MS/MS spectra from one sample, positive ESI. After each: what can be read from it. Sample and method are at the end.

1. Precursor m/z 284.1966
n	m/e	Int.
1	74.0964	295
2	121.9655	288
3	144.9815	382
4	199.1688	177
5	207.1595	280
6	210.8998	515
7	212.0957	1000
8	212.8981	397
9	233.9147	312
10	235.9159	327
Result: Small ions: 74.0964 C4H12N+. No confident formula. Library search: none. tR 0.1 min.

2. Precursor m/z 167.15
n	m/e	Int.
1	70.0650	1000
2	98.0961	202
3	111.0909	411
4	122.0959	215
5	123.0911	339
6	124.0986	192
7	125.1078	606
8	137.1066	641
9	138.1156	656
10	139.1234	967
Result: No confident formula. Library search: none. tR 0.9 min.

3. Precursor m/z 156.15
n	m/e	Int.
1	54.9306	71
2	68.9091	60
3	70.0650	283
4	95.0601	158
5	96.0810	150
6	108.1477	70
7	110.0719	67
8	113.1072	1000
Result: Small ions: 113.1072 C6H13N2+, 96.0810 C6H10N+, 70.0650 C4H8N+. Commonly read as 70.0650 (proline immonium), though other structures fit. No confident formula. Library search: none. tR 1.2 min.

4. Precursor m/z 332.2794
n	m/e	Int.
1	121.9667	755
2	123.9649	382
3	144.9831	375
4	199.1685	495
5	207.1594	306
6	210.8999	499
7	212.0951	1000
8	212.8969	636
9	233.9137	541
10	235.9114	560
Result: No confident formula. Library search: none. tR 2.4 min.

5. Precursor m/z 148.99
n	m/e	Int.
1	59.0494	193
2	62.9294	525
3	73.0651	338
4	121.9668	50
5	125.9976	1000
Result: No confident formula. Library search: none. tR 3.2 min.

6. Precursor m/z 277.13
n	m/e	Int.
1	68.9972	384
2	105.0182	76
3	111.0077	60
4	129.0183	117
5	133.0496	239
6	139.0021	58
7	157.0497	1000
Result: Small ions: 157.0497 C7H9O4+, 133.0496 C5H9O4+, 129.0183 C5H5O4+, 105.0182 C3H5O4+. No confident formula. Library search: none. tR 3.7 min.

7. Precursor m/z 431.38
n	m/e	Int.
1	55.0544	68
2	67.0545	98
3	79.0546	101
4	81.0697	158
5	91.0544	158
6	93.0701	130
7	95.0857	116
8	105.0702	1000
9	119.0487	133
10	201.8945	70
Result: Small ions: 119.0487 C8H7O+, 105.0702 C8H9+, 93.0701 C7H9+, 91.0544 C7H7+, 81.0697 C6H9+. Commonly read as 91.0544 (benzyl or tropylium), though other structures fit. No confident formula. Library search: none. tR 3.7 min.

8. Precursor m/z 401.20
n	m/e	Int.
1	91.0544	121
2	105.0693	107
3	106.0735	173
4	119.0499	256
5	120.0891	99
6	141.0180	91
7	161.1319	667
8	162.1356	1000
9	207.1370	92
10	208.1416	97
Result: Small ions: 141.0180 C6H5O4+, 91.0544 C7H7+. No confident formula. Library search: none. tR 3.7 min.

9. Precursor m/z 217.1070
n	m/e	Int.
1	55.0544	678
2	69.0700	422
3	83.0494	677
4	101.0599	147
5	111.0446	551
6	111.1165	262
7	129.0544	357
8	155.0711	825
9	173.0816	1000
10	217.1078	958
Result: Small ions: 129.0544 C6H9O3+, 111.0446 C6H7O2+, 83.0494 C5H7O+, 69.0700 C5H9+, 55.0544 C4H7+. No confident formula. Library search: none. tR 3.9 min.

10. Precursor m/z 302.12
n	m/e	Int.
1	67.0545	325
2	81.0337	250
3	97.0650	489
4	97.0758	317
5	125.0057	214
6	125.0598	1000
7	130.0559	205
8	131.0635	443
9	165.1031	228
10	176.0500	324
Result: Small ions: 125.0598 C7H9O2+, 97.0758 C5H9N2+, 97.0650 C6H9O+, 81.0337 C5H5O+, 67.0545 C5H7+. No confident formula. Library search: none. tR 4.1 min.

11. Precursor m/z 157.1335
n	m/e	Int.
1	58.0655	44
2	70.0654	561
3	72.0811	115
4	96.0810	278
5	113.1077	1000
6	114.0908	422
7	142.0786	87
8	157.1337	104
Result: Small ions: 113.1077 C6H13N2+, 96.0810 C6H10N+, 72.0811 C4H10N+, 70.0654 C4H8N+. Commonly read as 70.0654 (proline immonium), though other structures fit. No confident formula. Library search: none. tR 4.2 min.

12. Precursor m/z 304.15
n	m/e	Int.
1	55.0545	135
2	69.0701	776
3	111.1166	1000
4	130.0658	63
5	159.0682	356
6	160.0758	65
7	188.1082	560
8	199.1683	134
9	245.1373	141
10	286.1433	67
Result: Small ions: 111.1166 C8H15+, 69.0701 C5H9+, 55.0545 C4H7+. No confident formula. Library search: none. tR 4.2 min.

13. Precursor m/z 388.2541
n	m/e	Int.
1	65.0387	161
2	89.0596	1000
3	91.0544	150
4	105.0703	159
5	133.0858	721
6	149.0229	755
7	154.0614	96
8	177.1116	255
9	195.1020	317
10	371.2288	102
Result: Small ions: 149.0229 C8H5O3+, 133.0858 C6H13O3+, 105.0703 C8H9+, 89.0596 C4H9O2+, 65.0387 C5H5+. Commonly read as 149.0229 (phthalate), 133.0858 (polyethylene glycol unit), 89.0596 (polyethylene glycol unit), though other structures fit. No confident formula. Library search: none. tR 4.5 min.

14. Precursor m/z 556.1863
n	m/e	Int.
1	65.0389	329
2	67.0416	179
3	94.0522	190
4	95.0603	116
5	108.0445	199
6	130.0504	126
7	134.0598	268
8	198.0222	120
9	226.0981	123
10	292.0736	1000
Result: Small ions: 130.0504 C5H8NO3+, 108.0445 C6H6NO+, 95.0603 C5H7N2+, 65.0389 C5H5+. No confident formula. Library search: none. tR 4.6 min.

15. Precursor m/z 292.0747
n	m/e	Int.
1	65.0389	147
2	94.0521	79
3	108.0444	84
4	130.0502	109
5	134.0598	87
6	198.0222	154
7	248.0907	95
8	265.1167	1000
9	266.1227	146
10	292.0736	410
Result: Small ions: 108.0444 C6H6NO+, 65.0389 C5H5+. No confident formula. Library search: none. tR 4.7 min.

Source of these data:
Instrument: Q Exactive
Method: pHILIC, Q Exactive, positive mode MS/MS
Run type: pooled QC
Project: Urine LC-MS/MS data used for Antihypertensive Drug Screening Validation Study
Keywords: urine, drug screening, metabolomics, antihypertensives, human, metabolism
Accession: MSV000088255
